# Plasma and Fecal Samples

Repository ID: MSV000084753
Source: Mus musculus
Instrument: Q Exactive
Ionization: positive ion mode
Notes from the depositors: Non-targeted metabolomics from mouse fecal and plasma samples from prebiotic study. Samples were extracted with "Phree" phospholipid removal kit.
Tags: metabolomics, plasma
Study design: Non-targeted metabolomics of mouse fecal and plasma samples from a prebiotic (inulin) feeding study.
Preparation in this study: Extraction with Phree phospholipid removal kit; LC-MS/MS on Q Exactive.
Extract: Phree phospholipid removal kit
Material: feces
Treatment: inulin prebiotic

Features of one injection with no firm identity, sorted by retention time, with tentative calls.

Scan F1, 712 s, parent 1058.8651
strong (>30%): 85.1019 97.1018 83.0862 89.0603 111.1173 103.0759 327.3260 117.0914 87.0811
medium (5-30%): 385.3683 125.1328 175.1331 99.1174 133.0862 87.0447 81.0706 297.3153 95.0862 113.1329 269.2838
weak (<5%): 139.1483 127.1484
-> Low-mass fragments fit 133.0862 C6H13O3+, 125.1328 C9H17+, 117.0914 C6H13O2+, 113.1329 C8H17+, 111.1173 C8H15+, 103.0759 C5H11O2+, 99.1174 C7H15+, 97.1018 C7H13+, 95.0862 C7H11+, 89.0603 C4H9O2+, 87.0811 C5H11O+, 87.0447 C4H7O2+, 85.1019 C6H13+, 83.0862 C6H11+, 81.0706 C6H9+. Formula: undetermined. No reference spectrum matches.

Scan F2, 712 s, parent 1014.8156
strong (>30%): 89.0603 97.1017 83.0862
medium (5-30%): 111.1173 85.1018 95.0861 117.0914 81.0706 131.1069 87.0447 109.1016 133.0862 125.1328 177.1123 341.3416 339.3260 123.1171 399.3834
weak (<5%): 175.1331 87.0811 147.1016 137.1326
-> Low-mass fragments fit 133.0862 C6H13O3+, 131.1069 C7H15O2+, 125.1328 C9H17+, 123.1171 C9H15+, 117.0914 C6H13O2+, 111.1173 C8H15+, 109.1016 C8H13+, 97.1017 C7H13+, 95.0861 C7H11+, 89.0603 C4H9O2+, 87.0447 C4H7O2+, 85.1018 C6H13+, 83.0862 C6H11+, 81.0706 C6H9+. Formula: undetermined. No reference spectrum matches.

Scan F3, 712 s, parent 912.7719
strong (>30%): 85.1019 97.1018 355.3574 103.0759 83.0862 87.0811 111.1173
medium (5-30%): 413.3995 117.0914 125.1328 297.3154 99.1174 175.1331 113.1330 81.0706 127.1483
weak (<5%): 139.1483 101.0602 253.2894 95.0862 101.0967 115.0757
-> Low-mass fragments fit 127.1483 C9H19+, 125.1328 C9H17+, 117.0914 C6H13O2+, 113.1330 C8H17+, 111.1173 C8H15+, 103.0759 C5H11O2+, 99.1174 C7H15+, 97.1018 C7H13+, 87.0811 C5H11O+, 85.1019 C6H13+, 83.0862 C6H11+, 81.0706 C6H9+. Formula: undetermined. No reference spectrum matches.
